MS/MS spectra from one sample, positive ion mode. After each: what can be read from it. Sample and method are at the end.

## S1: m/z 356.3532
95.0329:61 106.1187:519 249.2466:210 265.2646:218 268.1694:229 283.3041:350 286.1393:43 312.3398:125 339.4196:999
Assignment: Tentative composition C22H46NO2+. Some main peaks are unassigned, so the spectrum may be mixed. RT = 1090 s

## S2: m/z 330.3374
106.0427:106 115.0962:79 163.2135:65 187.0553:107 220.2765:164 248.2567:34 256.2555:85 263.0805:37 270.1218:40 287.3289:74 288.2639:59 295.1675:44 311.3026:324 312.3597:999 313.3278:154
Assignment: Tentative composition C20H44NO2+. Some main peaks are unassigned, so the spectrum may be mixed. RT = 1060 s

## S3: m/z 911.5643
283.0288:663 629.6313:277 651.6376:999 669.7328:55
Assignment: Tentative composition C47H85NaO13P+. This scan alone may not settle the call. RT = 1089 s

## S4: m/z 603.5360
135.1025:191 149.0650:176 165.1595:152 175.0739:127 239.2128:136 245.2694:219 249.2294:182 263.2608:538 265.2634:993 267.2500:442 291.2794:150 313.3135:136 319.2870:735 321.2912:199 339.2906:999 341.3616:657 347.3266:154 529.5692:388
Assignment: Tentative composition C39H71O4+. Some main peaks are unassigned, so the spectrum may be mixed. RT = 1056 s

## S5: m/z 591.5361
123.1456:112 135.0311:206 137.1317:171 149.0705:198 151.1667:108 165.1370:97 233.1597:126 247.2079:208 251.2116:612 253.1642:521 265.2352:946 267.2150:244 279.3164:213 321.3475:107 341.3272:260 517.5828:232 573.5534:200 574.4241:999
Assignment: Tentative composition C38H71O4+. This scan alone may not settle the call. Some main peaks are unassigned, so the spectrum may be mixed. RT = 1083 s

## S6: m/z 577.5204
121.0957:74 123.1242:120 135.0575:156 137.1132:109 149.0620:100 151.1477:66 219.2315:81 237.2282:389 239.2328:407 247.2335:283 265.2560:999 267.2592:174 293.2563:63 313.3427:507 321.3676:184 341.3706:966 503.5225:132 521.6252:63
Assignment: Tentative composition C37H69O4+. Some main peaks are unassigned, so the spectrum may be mixed. RT = 1061 s

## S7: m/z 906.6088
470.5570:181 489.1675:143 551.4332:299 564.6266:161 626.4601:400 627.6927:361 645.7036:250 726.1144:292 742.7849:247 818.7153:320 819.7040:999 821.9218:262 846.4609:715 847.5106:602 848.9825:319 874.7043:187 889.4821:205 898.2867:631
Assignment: Tentative composition C47H89NO13P+. Some main peaks are unassigned, so the spectrum may be mixed. RT = 1078 s

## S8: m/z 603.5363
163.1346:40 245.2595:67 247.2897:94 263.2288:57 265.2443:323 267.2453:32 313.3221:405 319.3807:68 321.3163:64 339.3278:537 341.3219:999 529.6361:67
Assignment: Tentative composition C39H71O4+. RT = 1064 s.
Annotated peaks: 341.3219: C25H41+; 339.3278: C22H43O2+; 321.3163: C22H41O+

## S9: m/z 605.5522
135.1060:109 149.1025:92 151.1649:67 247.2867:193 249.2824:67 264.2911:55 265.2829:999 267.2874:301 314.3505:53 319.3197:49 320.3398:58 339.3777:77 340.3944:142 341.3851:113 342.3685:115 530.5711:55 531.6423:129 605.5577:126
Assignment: Tentative composition C39H73O4+. This scan alone may not settle the call. Some main peaks are unassigned, so the spectrum may be mixed. RT = 1059 s

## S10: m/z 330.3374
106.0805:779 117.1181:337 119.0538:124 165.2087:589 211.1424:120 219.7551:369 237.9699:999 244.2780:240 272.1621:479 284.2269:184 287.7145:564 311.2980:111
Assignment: Tentative composition C20H44NO2+. Some main peaks are unassigned, so the spectrum may be mixed. RT = 1078 s

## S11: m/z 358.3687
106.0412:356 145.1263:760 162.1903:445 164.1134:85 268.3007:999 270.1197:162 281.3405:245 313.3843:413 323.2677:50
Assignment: The ion is C22H48NO2+. Some main peaks are unassigned, so the spectrum may be mixed. RT = 1084 s

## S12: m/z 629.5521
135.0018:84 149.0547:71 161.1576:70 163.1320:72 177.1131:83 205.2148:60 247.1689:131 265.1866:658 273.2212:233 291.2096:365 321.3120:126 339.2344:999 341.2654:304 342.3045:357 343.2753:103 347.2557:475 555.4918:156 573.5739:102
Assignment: The ion is C41H73O4+. This scan alone may not settle the call. RT = 1065 s

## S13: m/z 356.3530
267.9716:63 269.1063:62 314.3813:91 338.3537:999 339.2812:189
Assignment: The ion is C22H46NO2+. Some main peaks are unassigned, so the spectrum may be mixed. RT = 1080 s

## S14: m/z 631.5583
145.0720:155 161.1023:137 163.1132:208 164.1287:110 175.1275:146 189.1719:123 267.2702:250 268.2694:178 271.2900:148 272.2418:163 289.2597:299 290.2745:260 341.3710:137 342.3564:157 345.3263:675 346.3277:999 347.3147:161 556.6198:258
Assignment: Fragments with one fitting formula: 164.1287 C7H18NO3+. RT = 1086 s

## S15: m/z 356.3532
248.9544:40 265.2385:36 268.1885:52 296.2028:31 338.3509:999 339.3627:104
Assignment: The ion is C22H46NO2+. Some main peaks are unassigned, so the spectrum may be mixed. RT = 1062 s

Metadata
Sample origin: Homo sapiens
MS platform: LTQ Orbitrap Velos
Time: 48 h
Strain: HEK293T
Material: cells
Title: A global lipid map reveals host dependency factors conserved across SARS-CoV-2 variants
